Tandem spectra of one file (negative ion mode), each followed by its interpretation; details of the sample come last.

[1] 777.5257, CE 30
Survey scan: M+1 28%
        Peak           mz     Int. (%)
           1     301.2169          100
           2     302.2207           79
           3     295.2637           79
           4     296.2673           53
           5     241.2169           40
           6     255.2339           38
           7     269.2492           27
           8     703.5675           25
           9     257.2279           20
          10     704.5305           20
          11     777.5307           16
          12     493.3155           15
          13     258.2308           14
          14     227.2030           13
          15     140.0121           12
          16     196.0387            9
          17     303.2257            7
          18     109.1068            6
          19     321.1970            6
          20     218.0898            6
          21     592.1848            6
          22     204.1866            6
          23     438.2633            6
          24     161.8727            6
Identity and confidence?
Best ion formula, uncertain: C44H75NO8P-. RT = 11.3 min

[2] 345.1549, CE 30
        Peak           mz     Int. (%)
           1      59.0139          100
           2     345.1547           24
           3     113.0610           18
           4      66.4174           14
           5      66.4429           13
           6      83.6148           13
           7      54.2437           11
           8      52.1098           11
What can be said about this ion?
Composition C16H25O8-; not identified further. A better scan would help confirm this. The spectrum may be mixed. RT = 11.3 min.
Peak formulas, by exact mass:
m/z 59.0139 C2H3O2-
m/z 113.0610 C6H9O2-
m/z 345.1547 C16H25O8- precursor

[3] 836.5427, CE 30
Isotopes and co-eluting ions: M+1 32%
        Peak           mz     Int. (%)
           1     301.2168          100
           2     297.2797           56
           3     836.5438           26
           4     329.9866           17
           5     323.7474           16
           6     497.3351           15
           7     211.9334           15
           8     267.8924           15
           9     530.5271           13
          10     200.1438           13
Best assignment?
Best ion formula, uncertain: C46H79NO10P-. RT = 11.3 min.
Peak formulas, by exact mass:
m/z 200.1438 C14H18N-
m/z 297.2797 C19H37O2-
m/z 301.2168 C20H29O2-
m/z 497.3351 C27H47NO7-•
m/z 836.5438 C46H79NO10P- precursor

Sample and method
Organism: Caenorhabditis elegans
Mass spectrometer: Thermo Orbitrap ID-X Tribrid
Medium: NGM plates with OP50, 51 mM NaCl
Material: whole worms (day 1 adults)
Genotype: wild type
Method: negative mode lipidomics, C18
Time: day 1 adult
Sample: sample source: C.Elegans tissue
Project: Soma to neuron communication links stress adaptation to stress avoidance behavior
